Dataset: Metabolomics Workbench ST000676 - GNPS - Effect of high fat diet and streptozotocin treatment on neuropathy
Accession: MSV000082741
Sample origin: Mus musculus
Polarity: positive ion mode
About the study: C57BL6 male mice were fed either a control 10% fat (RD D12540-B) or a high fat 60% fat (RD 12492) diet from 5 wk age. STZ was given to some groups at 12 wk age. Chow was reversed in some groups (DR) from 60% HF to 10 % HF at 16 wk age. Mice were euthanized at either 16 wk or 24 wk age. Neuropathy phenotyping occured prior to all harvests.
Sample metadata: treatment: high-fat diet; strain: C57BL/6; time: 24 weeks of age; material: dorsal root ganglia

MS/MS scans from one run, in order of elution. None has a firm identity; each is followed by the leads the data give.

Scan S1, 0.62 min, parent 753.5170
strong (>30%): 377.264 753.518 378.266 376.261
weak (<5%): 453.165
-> The ion at 377.264 would be the monomer if this is a proton-bound dimer. Ranked ion formulas (unconfirmed): C41H74N2O8P+, score 0.12.

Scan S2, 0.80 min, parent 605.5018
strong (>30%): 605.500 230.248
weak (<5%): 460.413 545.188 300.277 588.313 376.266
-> Ranked ion formulas (unconfirmed): C40H65N2O2+, score 0.13.

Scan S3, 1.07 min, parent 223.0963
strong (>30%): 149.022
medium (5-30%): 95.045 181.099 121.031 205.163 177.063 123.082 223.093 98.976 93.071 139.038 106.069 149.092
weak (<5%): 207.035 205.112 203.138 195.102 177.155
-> Likely formula C12H14O4 ([M+H]+, ion C12H15O4+). Much of the strong signal is not assigned to this ion.

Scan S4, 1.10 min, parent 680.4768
strong (>30%): 663.456 [C42H64O4P+ (NH3 lost)]
medium (5-30%): 607.394 [C38H56O4P+ (C4H11N lost)] 680.478 [C42H67NO4P+ precursor] 495.263 [C30H40O4P+] 551.330 [C34H48O4P+]
weak (<5%): 439.207
-> [M+NH4]+ of C42H63O4P; probably Tris(2,4-di-tert-butylphenyl)phosphate, CC(C)(C)c1ccc(OP(=O)(Oc2ccc(C(C)(C)C)cc2C(C)(C)C)Oc2ccc(C(C)(C)C)cc2C(C)(C)C)c(C(C)(C)C)c1 or a near isomer. Class: Organic phosphoric acids and derivatives.
Chance of each structure for C42H63O4P [M+NH4]+: Tris(2,4-di-tert-butylphenyl)phosphate, CC(C)(C)c1ccc(OP(=O)(Oc2ccc(C(C)(C)C)cc2C(C)(C)C)Oc2ccc(C(C)(C)C)cc2C(C)(C)C)c(C(C)(C)C)c1, p=0.36 | tris(3,5-ditert-butylphenyl) phosphate, CC(C)(C)c1cc(OP(=O)(Oc2cc(C(C)(C)C)cc(C(C)(C)C)c2)Oc2cc(C(C)(C)C)cc(C(C)(C)C)c2)cc(C(C)(C)C)c1, p=0.04 | none of these, p=0.60

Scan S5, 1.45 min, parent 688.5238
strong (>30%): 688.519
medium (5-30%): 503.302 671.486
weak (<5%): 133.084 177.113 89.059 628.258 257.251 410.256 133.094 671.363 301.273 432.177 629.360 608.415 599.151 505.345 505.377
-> Best ion formula, uncertain: C34H74NO12+. A better scan would help confirm this.

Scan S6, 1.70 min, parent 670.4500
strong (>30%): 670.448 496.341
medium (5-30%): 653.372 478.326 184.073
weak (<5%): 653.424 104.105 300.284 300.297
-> Ranked ion formulas (unconfirmed): C36H64NO10+, score 0.40.

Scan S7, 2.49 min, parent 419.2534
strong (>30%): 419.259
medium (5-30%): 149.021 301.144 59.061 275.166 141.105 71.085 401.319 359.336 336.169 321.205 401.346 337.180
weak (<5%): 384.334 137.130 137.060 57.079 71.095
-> Low-mass fragments fit 137.060 C8H9O2+, 71.085 C5H11+, 59.061 C2H7N2+.

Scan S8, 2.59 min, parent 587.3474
strong (>30%): 587.351 [C31H52N2NaO5S+ precursor] 446.333 [C27H46N2OS+•]
medium (5-30%): 527.225 527.158
weak (<5%): 446.309 [C27H44NO2S+] 453.187 59.062 133.084
-> Likely formula C31H52N2O5S ([M+Na]+, ion C31H52N2NaO5S+). Another ion of the same compound would help confirm this.

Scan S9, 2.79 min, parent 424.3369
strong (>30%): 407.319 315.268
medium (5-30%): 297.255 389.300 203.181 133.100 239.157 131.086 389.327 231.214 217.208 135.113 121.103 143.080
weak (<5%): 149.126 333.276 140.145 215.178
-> Mass differences fit H2O + NH3 to 389.300. Low-mass fragments fit 135.113 C5H15N2O2+, 131.086 C10H11+.

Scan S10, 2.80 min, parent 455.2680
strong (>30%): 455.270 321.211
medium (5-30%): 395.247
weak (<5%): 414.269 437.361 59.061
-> Mass differences fit C2H4O2 to 395.247. Ranked ion formulas (unconfirmed): C30H35N2O2+, score 0.10.

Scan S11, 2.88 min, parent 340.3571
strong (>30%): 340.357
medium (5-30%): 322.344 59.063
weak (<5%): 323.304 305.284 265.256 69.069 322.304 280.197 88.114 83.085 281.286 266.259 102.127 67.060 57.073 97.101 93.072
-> Best ion formula, uncertain: C22H46NO+.

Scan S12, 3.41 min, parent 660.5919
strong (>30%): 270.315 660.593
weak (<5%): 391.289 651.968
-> Ranked ion formulas (unconfirmed): C42H78NO4+, score 0.50; C39H82NO4S+, score 0.09.

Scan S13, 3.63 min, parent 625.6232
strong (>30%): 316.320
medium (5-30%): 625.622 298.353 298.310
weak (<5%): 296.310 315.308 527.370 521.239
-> Ranked ion formulas (unconfirmed): C39H81N2O3+, score 0.63. The first would be C39H80N2O3 as [M+H]+. If C39H81N2O3+: main product ions: 316.320 C19H42NO2+, 298.310 C19H40NO+.

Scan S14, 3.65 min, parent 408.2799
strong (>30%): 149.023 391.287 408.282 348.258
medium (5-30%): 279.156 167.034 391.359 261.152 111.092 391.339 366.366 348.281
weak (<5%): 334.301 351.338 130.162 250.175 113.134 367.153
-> Mass differences fit C2H4O2 to 348.258. Low-mass fragments fit 111.092 C6H11N2+.

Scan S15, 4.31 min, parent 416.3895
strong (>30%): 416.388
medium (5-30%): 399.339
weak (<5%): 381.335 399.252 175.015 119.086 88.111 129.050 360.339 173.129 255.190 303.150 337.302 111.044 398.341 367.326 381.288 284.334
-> Low-mass fragments fit 119.086 C9H11+, 88.111 C5H14N+.
